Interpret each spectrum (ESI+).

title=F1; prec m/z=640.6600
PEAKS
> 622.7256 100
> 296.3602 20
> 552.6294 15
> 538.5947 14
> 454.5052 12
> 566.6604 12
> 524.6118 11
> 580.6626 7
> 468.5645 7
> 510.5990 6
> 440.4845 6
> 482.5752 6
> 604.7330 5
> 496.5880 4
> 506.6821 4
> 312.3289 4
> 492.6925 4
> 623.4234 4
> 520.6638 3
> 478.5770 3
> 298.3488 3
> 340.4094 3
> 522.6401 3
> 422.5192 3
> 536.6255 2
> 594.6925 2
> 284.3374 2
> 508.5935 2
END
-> Reads as inorganic or metal-containing ion. Elutes at 63.7 min.

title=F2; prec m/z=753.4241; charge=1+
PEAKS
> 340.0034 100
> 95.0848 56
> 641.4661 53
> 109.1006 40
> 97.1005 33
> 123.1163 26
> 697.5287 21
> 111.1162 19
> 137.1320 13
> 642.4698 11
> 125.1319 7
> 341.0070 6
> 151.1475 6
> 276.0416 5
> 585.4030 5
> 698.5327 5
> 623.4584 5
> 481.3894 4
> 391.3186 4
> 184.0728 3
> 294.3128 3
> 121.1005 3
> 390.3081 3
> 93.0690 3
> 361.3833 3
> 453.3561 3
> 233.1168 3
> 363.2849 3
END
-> By mass alone: 151.1475 C11H19+, 137.1320 C10H17+, 125.1319 C9H17+, 123.1163 C9H15+, 111.1162 C8H15+, 109.1006 C8H13+, 97.1005 C7H13+, 95.0848 C7H11+. Elutes at 64.9 min.

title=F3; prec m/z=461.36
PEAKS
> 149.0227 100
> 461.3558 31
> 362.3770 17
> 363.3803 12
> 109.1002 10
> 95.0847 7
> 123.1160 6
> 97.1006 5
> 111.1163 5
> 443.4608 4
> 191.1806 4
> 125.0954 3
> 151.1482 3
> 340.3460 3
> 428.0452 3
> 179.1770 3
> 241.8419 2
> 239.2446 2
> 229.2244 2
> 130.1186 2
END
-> By mass alone: 123.1160 C9H15+, 109.1002 C8H13+, 95.0847 C7H11+. Elutes at 63.2 min.

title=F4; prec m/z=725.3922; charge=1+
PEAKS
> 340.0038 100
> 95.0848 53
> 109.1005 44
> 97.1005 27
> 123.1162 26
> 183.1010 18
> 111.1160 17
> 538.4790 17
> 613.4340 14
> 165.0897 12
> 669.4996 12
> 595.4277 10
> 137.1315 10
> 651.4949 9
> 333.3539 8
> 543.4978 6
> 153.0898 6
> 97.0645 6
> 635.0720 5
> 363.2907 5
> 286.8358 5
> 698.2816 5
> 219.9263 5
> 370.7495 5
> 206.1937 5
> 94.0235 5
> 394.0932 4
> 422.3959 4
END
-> By mass alone: 137.1315 C10H17+, 123.1162 C9H15+, 111.1160 C8H15+, 109.1005 C8H13+, 97.1005 C7H13+, 97.0645 C6H9O+, 95.0848 C7H11+. Elutes at 64.0 min.

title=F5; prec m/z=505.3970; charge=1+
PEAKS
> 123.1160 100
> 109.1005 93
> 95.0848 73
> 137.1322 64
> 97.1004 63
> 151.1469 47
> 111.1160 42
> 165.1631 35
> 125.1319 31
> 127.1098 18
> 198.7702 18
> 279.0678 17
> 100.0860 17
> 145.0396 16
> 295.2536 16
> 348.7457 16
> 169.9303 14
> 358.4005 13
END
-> By mass alone: 165.1631 C12H21+, 151.1469 C11H19+, 137.1322 C10H17+, 125.1319 C9H17+, 123.1160 C9H15+, 111.1160 C8H15+, 109.1005 C8H13+, 100.0860 C4H10N3+, 97.1004 C7H13+, 95.0848 C7H11+. Elutes at 65.8 min.

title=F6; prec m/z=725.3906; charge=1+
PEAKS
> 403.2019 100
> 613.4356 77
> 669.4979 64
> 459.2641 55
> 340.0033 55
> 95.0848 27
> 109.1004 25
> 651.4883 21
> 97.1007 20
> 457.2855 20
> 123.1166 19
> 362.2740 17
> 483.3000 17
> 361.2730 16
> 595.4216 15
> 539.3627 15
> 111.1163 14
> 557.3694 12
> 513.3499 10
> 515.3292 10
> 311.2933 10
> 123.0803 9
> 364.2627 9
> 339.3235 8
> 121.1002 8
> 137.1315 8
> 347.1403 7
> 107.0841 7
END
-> By mass alone: 137.1315 C10H17+, 123.1166 C9H15+, 123.0803 C8H11O+, 121.1002 C9H13+, 111.1163 C8H15+, 109.1004 C8H13+, 97.1007 C7H13+, 95.0848 C7H11+. Elutes at 65.3 min.

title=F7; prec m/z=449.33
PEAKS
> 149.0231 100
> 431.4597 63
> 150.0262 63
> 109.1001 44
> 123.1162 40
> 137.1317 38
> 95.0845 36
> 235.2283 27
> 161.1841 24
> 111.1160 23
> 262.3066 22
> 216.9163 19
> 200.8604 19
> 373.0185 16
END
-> By mass alone: 137.1317 C10H17+, 123.1162 C9H15+, 111.1160 C8H15+, 109.1001 C8H13+, 95.0845 C7H11+. Elutes at 63.5 min.

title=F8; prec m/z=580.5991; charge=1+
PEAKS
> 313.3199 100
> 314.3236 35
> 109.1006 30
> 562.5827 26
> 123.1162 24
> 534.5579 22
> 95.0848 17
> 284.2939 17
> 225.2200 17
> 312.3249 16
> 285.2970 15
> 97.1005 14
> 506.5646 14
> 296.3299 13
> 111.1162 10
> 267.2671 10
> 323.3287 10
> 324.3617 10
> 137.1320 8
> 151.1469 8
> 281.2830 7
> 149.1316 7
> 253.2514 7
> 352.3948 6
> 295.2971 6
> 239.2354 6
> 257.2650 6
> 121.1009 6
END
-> By mass alone: 151.1469 C11H19+, 149.1316 C11H17+, 137.1320 C10H17+, 123.1162 C9H15+, 121.1009 C9H13+, 111.1162 C8H15+, 109.1006 C8H13+, 97.1005 C7H13+, 95.0848 C7H11+. Elutes at 65.2 min.

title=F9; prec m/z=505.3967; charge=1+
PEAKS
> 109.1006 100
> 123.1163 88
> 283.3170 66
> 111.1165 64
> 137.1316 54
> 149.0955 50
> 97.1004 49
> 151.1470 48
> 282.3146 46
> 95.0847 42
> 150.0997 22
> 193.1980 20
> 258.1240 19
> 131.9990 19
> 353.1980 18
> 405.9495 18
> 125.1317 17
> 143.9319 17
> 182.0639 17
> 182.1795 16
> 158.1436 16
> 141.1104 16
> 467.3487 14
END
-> By mass alone: 151.1470 C11H19+, 149.0955 C10H13O+, 137.1316 C10H17+, 125.1317 C9H17+, 123.1163 C9H15+, 111.1165 C8H15+, 109.1006 C8H13+, 97.1004 C7H13+, 95.0847 C7H11+. Elutes at 64.8 min.

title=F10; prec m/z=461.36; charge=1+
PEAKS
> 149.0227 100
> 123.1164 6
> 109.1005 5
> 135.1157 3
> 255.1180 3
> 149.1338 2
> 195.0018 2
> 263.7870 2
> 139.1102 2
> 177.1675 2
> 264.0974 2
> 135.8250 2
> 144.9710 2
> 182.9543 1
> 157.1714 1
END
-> By mass alone: 123.1164 C9H15+. Elutes at 65.7 min.

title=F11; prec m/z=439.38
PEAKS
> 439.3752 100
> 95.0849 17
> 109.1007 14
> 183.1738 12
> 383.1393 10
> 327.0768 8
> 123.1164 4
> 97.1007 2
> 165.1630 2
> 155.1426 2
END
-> By mass alone: 165.1630 C12H21+, 155.1426 C10H19O+, 123.1164 C9H15+, 109.1007 C8H13+, 97.1007 C7H13+, 95.0849 C7H11+. Elutes at 65.3 min.

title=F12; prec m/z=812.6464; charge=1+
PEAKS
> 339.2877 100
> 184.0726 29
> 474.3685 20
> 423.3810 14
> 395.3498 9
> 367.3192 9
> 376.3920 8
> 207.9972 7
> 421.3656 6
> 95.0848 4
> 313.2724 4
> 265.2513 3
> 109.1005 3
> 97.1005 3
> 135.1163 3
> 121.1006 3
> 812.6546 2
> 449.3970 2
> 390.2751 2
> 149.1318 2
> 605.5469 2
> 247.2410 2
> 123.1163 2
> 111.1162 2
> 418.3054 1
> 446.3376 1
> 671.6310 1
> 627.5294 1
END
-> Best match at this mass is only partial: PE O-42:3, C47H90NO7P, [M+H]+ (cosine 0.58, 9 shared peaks). Elutes at 65.6 min.

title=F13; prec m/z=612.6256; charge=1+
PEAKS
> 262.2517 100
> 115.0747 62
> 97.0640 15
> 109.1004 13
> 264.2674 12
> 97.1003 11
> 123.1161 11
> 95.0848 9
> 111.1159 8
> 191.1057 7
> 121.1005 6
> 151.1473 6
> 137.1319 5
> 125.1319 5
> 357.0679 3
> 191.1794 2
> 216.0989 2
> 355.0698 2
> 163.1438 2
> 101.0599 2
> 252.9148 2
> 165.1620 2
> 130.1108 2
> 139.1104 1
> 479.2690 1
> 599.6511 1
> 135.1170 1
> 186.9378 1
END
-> By mass alone: 151.1473 C11H19+, 137.1319 C10H17+, 123.1161 C9H15+, 121.1005 C9H13+, 111.1159 C8H15+, 109.1004 C8H13+, 97.1003 C7H13+, 95.0848 C7H11+. Elutes at 65.5 min.

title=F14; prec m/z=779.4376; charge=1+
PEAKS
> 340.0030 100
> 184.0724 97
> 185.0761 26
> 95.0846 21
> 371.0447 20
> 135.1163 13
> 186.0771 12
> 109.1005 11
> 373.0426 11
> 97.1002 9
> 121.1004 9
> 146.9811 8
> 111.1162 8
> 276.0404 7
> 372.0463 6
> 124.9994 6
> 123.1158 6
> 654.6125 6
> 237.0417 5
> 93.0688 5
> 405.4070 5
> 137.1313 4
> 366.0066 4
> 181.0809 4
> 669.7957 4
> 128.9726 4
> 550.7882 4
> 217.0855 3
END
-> By mass alone: 135.1163 C10H15+, 123.1158 C9H15+, 121.1004 C9H13+, 111.1162 C8H15+, 109.1005 C8H13+, 97.1002 C7H13+, 95.0846 C7H11+. Elutes at 65.5 min.

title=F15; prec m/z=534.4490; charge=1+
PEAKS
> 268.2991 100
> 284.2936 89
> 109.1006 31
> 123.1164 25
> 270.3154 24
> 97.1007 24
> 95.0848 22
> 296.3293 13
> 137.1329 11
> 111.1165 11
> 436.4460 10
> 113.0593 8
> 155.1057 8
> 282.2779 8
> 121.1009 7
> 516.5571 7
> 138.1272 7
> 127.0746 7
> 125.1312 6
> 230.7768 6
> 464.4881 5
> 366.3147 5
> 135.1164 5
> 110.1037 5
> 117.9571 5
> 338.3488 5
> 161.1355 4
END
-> By mass alone: 138.1272 C9H16N+, 125.1312 C9H17+, 123.1164 C9H15+, 121.1009 C9H13+, 113.0593 C6H9O2+, 111.1165 C8H15+, 109.1006 C8H13+, 97.1007 C7H13+, 95.0848 C7H11+. Elutes at 64.6 min.

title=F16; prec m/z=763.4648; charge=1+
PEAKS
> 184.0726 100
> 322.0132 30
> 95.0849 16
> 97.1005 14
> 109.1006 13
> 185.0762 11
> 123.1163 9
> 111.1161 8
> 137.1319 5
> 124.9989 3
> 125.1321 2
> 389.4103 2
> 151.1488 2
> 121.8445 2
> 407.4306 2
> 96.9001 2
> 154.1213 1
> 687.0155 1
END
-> By mass alone: 137.1319 C10H17+, 123.1163 C9H15+, 111.1161 C8H15+, 109.1006 C8H13+, 97.1005 C7H13+, 95.0849 C7H11+. Elutes at 64.1 min.

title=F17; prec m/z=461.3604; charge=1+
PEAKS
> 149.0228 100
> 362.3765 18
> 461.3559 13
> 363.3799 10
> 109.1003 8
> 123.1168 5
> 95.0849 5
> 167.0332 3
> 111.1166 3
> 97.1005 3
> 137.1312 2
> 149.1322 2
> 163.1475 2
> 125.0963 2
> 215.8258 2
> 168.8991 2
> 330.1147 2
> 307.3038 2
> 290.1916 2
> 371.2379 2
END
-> By mass alone: 123.1168 C9H15+, 109.1003 C8H13+. Elutes at 64.6 min.

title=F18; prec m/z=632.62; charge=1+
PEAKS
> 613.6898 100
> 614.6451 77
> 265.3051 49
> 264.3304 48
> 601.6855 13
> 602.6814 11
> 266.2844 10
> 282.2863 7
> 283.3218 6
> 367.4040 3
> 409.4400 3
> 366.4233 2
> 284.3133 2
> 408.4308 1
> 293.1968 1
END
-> Reads as inorganic or metal-containing ion. Elutes at 64.8 min.

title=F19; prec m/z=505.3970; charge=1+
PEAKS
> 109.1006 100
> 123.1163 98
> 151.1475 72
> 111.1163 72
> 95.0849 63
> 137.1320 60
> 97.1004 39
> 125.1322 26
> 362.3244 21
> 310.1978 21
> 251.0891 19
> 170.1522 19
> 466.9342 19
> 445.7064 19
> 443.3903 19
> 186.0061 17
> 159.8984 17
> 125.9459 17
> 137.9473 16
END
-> By mass alone: 151.1475 C11H19+, 137.1320 C10H17+, 125.1322 C9H17+, 123.1163 C9H15+, 111.1163 C8H15+, 109.1006 C8H13+, 97.1004 C7H13+, 95.0849 C7H11+. Elutes at 63.8 min.

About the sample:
Organism or sample type: Homo sapiens
Instrument: LTQ Orbitrap Velos
This injection: method: lipidomics, positive mode, HSS T3 column, LTQ Orbitrap Velos; treatment: icMERS-CoV infection; extract: MPLEx chloroform phase (lipids); material: primary human microvascular endothelial cells; time: 12 h
Data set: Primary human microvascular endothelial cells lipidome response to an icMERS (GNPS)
